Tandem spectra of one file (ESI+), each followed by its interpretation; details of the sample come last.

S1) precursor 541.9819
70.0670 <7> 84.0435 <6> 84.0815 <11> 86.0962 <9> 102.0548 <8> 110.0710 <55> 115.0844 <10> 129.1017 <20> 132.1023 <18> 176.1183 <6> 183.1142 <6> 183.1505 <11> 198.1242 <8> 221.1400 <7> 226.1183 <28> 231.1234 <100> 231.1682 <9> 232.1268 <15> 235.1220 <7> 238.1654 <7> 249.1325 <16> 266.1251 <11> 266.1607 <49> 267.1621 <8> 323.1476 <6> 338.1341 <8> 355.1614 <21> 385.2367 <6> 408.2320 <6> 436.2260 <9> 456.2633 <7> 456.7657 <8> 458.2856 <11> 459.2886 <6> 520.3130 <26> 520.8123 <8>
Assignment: Low-mass fragments fit 132.1023 C6H14NO2+, 110.0710 C5H8N3+, 102.0548 C4H8NO2+, 86.0962 C5H12N+, 84.0815 C5H10N+. Possible markers: 110.0710 (histidine immonium). Formula: undetermined. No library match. Eluted at 3.3 min.

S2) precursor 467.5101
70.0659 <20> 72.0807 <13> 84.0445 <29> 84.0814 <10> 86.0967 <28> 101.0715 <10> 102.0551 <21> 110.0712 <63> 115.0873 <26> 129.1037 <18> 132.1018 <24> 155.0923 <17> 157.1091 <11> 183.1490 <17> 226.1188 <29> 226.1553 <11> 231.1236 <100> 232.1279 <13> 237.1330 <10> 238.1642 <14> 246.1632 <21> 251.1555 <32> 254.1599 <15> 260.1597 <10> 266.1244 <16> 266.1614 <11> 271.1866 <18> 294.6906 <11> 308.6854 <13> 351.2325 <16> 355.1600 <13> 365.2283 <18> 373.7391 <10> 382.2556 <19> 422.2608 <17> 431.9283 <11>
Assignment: Low-mass fragments fit 155.0923 C6H11N4O+, 115.0873 C5H11N2O+, 110.0712 C5H8N3+, 102.0551 C4H8NO2+, 101.0715 C4H9N2O+, 86.0967 C5H12N+, 84.0814 C5H10N+, 84.0445 C4H6NO+, 72.0807 C4H10N+, 70.0659 C4H8N+. Possible markers: 110.0712 (histidine immonium), 86.0967 (leucine or isoleucine immonium), 84.0445 (glutamate or glutamine fragment). Formula: undetermined. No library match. Eluted at 3.3 min.

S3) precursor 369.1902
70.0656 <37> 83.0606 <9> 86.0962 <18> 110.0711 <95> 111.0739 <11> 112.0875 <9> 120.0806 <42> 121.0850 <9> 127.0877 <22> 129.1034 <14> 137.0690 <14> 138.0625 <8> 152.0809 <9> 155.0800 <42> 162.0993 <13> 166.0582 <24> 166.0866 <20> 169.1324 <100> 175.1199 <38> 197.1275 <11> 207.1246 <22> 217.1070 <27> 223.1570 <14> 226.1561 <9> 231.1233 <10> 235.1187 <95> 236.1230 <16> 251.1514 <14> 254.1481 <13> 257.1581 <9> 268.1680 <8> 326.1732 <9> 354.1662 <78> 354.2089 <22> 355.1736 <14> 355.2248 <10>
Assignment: Low-mass fragments fit 120.0806 C8H10N+, 110.0711 C5H8N3+, 86.0962 C5H12N+, 83.0606 C4H7N2+, 70.0656 C4H8N+. Possible markers: 120.0806 (phenylalanine immonium), 110.0711 (histidine immonium), 86.0962 (leucine or isoleucine immonium). Formula: undetermined. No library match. Eluted at 3.4 min.

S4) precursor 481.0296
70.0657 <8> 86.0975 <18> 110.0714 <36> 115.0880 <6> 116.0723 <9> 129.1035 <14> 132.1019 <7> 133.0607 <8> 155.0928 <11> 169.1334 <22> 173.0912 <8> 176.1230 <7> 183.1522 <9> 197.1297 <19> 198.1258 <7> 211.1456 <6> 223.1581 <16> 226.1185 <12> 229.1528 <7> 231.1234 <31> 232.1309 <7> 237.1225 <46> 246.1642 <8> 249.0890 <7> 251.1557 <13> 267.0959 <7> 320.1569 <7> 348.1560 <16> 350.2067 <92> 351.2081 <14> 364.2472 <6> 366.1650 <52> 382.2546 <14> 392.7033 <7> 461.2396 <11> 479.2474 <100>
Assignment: Low-mass fragments fit 86.0975 C5H12N+, 70.0657 C4H8N+. Possible markers: 86.0975 (leucine or isoleucine immonium). Formula: undetermined. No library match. Eluted at 3.4 min.

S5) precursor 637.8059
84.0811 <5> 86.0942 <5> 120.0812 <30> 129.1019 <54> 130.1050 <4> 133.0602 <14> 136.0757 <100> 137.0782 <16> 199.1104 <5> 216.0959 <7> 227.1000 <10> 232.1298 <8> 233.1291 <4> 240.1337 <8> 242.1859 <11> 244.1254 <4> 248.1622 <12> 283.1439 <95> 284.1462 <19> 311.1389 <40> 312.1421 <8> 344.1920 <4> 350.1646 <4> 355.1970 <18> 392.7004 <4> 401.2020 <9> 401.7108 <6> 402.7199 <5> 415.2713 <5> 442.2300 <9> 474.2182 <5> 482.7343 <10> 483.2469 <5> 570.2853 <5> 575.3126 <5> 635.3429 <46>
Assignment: Low-mass fragments fit 120.0812 C8H10N+, 84.0811 C5H10N+. Possible markers: 120.0812 (phenylalanine immonium). Formula: undetermined. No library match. Eluted at 3.4 min.

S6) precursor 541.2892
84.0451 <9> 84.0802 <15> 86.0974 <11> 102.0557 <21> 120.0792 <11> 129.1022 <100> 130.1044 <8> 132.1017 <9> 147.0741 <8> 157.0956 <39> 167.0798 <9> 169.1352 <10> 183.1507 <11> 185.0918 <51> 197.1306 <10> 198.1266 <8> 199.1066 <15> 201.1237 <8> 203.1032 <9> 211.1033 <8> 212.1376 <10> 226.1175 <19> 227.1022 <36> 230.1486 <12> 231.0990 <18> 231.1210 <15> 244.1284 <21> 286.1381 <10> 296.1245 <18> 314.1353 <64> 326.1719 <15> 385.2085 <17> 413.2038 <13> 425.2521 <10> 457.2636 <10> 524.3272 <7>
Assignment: Low-mass fragments fit 102.0557 C4H8NO2+, 86.0974 C5H12N+, 84.0802 C5H10N+, 84.0451 C4H6NO+. Formula: undetermined. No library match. Eluted at 3.4 min.

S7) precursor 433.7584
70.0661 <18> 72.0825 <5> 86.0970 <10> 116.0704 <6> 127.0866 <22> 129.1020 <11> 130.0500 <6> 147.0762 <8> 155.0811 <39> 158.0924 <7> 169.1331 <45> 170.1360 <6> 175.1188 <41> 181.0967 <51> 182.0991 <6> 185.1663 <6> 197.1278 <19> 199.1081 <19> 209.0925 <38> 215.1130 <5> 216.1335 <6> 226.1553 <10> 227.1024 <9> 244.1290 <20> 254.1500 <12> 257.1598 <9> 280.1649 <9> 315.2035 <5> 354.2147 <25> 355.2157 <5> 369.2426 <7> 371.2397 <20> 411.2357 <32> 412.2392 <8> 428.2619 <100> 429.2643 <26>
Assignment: Low-mass fragments fit 158.0924 C6H12N3O2+, 147.0762 C5H11N2O3+, 130.0500 C5H8NO3+, 116.0704 C5H10NO2+, 86.0970 C5H12N+, 70.0661 C4H8N+. Possible markers: 70.0661 (proline immonium). Formula: undetermined. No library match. Eluted at 3.4 min.

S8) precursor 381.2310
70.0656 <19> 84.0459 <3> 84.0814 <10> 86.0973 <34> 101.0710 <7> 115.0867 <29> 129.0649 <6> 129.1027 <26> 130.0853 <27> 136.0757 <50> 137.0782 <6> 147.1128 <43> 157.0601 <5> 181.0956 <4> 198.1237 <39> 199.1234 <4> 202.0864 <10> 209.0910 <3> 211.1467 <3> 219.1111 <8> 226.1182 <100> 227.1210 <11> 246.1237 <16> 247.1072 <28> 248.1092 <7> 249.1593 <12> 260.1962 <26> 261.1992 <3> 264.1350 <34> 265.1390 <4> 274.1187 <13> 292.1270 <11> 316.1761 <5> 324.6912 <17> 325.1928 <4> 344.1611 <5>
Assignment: Low-mass fragments fit 147.1128 C6H15N2O2+, 115.0867 C5H11N2O+, 101.0710 C4H9N2O+, 86.0973 C5H12N+, 84.0814 C5H10N+, 70.0656 C4H8N+. Possible markers: 86.0973 (leucine or isoleucine immonium), 70.0656 (proline immonium). Formula: undetermined. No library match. Eluted at 3.5 min.

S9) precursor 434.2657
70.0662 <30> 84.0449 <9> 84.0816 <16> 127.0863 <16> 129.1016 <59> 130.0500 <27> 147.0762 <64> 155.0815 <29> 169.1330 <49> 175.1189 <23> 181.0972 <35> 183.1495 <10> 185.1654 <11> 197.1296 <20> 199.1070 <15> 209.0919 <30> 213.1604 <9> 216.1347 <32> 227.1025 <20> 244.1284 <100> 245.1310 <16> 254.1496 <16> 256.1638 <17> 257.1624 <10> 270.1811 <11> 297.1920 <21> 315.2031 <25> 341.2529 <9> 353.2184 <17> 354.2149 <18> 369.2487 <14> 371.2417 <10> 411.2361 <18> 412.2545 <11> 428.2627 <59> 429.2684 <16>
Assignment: Low-mass fragments fit 147.0762 C5H11N2O3+, 130.0500 C5H8NO3+, 84.0816 C5H10N+, 84.0449 C4H6NO+, 70.0662 C4H8N+. Possible markers: 84.0816 (lysine or pipecolate immonium), 70.0662 (proline immonium). Formula: undetermined. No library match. Eluted at 3.5 min.

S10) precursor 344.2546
69.0711 <2> 86.0968 <100> [C5H12N+] 87.1001 <5> 118.0853 <2> 185.1651 <2> 199.1804 <58> [C11H23N2O+] 200.1828 <6> 227.1750 <6> [C12H23N2O2+] 231.1702 <19> [C11H23N2O3+] 232.1736 <2>
Assignment: Tentatively Leu-Ile-Val, CCC(C)C(NC(=O)C(N)CC(C)C)C(=O)NC(C(=O)O)C(C)C or a related isomer (C17H33N3O4, [M+H]+). Eluted at 3.5 min.
Structure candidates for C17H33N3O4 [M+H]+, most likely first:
Ile-Ile-Val, CCC(C)C(N)C(=O)NC(C(=O)NC(C(=O)O)C(C)C)C(C)CC 0.18
Leu-Ile-Val, CCC(C)C(NC(=O)C(N)CC(C)C)C(=O)NC(C(=O)O)C(C)C 0.07
Ile-Leu-Val, CCC(C)C(N)C(=O)NC(CC(C)C)C(=O)NC(C(=O)O)C(C)C 0.07
Leu-Leu-Val, CC(C)CC(N)C(=O)NC(CC(C)C)C(=O)NC(C(=O)O)C(C)C 0.05
none of these 0.63

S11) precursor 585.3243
70.0661 <5> [C4H8N+] 84.0446 <2> 101.0710 <3> 129.0657 <6> [C5H9N2O2+] 167.0812 <9> [C8H11N2O2+] 169.1333 <95> [C9H17N2O+] 170.1360 <9> 185.0920 <3> 195.0760 <10> [C9H11N2O3+] 197.1284 <68> [C10H17N2O2+] 198.1321 <8> 212.1028 <24> [C9H14N3O3+] 213.0874 <10> 230.1132 <33> [C9H16N3O4+] 231.1176 <4> 231.1701 <19> [C11H23N2O3+] 232.1741 <3> 240.0973 <23> [C10H14N3O4+] 241.0830 <9> 258.1082 <24> [C10H16N3O5+] 259.1102 <3> 292.1281 <3> 328.2230 <100> [C16H30N3O4+] 329.2257 <20> 337.1498 <7> 338.1344 <18> [C15H20N3O6+] 339.1383 <4> 355.1609 <11> [C15H23N4O6+] 409.2099 <6> 436.2189 <6> [C20H30N5O6+] 437.2062 <6> 454.2303 <4> [C20H32N5O7+] 457.2652 <3> 567.3138 <18> [C26H43N6O8+ (loss of H2O)] 568.3146 <7> 585.3255 <7> [C26H45N6O9+ (precursor)]
Assignment: Tentatively CC(C)CC(NC(=O)C(NC(=O)C1CCCN1C(=O)C(CCC(=O)O)NC(=O)C(N)CCC(N)=O)C(C)C)C(=O)O or a related isomer (C26H44N6O9, [M+H]+). Eluted at 3.5 min.
Structure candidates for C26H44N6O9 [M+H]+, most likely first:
CC(C)CC(NC(=O)C(NC(=O)C1CCCN1C(=O)C(CCC(=O)O)NC(=O)C(N)CCC(N)=O)C(C)C)C(=O)O 0.34
none of these 0.66

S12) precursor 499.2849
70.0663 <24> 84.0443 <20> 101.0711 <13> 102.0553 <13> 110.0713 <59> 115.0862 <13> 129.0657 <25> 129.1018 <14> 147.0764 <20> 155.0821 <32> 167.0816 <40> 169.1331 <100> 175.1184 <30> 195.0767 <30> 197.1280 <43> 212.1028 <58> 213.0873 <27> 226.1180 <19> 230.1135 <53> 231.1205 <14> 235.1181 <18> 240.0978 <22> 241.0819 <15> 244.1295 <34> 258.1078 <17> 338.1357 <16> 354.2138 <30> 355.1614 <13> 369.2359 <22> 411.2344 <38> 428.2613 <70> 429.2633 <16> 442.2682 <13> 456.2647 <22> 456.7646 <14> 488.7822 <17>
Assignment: Low-mass fragments fit 147.0764 C5H11N2O3+, 129.0657 C5H9N2O2+, 115.0862 C5H11N2O+, 102.0553 C4H8NO2+, 101.0711 C4H9N2O+, 84.0443 C4H6NO+. Possible markers: 84.0443 (glutamate or glutamine fragment). Formula: undetermined. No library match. Eluted at 3.5 min.

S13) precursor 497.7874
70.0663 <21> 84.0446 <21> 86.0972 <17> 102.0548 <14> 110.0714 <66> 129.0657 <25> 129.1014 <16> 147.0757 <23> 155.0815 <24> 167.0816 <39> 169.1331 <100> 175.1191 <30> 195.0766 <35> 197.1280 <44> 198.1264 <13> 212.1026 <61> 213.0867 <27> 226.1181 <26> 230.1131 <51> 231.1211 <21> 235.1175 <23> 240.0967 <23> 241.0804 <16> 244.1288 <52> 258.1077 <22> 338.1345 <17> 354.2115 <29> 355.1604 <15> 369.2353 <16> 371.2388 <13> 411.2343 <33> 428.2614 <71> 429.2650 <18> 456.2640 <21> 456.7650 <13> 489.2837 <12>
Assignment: Low-mass fragments fit 147.0757 C5H11N2O3+, 129.0657 C5H9N2O2+, 102.0548 C4H8NO2+, 86.0972 C5H12N+, 84.0446 C4H6NO+. Possible markers: 86.0972 (leucine or isoleucine immonium), 84.0446 (glutamate or glutamine fragment). Formula: undetermined. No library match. Eluted at 3.5 min.

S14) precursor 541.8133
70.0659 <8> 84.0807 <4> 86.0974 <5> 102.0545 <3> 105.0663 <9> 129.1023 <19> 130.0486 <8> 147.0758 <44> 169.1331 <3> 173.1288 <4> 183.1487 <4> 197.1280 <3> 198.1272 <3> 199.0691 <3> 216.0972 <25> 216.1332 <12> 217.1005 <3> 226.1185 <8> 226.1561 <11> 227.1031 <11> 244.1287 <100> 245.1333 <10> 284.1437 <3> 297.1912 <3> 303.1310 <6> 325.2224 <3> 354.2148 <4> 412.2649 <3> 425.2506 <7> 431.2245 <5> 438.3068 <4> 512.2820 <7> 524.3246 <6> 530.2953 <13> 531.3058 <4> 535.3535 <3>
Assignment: Low-mass fragments fit 147.0758 C5H11N2O3+, 70.0659 C4H8N+. Formula: undetermined. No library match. Eluted at 3.5 min.

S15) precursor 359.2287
86.0968 <42> [C5H12N+] 87.0554 <6> [C3H7N2O+] 87.1012 <3> 96.0814 <2> 98.0239 <6> [C4H4NO2+] 99.0560 <2> 110.0233 <6> [C5H4NO2+] 112.1112 <2> 113.1068 <8> [C6H13N2+] 115.0499 <2> 124.0390 <2> 132.1013 <19> [C6H14NO2+] 138.0912 <18> [C8H12NO+] 139.0944 <2> 140.1058 <2> 141.0650 <2> 141.1019 <46> [C7H13N2O+] 142.1041 <3> 155.1176 <72> [C8H15N2O+] 156.1210 <7> 166.0854 <16> [C7H10N4O+•] 171.1124 <9> [C8H15N2O2+] 182.1280 <3> 182.1526 <3> 183.1127 <49> [C9H15N2O2+] 184.1138 <4> 200.1390 <100> [C9H18N3O2+] 201.1420 <10> 227.1750 <2> 228.1341 <5> [C10H18N3O3+] 228.1579 <5> 245.1855 <6> [C12H25N2O3+] 255.1686 <5> 279.1700 <5> [C15H23N2O3+ (loss of CH8N2O2)] 283.1649 <5> [C14H23N2O4+ (loss of C2H8N2O)] 325.1752 <9>
Assignment: Tentatively Asn-Leu-Ile, CCC(C)C(NC(=O)C(CC(C)C)NC(=O)C(N)CC(N)=O)C(=O)O or a related isomer (C16H30N4O5, [M+H]+). Eluted at 3.5 min.

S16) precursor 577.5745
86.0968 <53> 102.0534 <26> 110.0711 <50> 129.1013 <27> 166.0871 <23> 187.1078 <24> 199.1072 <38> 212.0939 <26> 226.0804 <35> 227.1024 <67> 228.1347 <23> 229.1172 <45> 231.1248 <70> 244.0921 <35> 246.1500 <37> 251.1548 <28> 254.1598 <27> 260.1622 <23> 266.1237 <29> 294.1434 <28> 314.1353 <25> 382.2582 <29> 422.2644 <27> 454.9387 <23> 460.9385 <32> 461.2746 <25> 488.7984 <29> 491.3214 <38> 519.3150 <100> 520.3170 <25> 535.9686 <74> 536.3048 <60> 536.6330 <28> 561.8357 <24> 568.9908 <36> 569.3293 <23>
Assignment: Low-mass fragments fit 166.0871 C9H12NO2+, 110.0711 C5H8N3+, 86.0968 C5H12N+. Possible markers: 110.0711 (histidine immonium), 86.0968 (leucine or isoleucine immonium). Formula: undetermined. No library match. Eluted at 3.5 min.

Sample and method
Source given for the study: food fermentation metagenome
Mass spectrometer: maXis
Preparation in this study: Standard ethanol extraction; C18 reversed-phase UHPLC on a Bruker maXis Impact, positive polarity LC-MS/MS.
Sample metadata: extract: ethanol; method: C18 RP-UHPLC, positive, maXis Impact; material: bloomy cheese; food category: Cheese_blend_of_milks_soft_bloomy
Dataset: GFOP - Food - Plate7 cheese
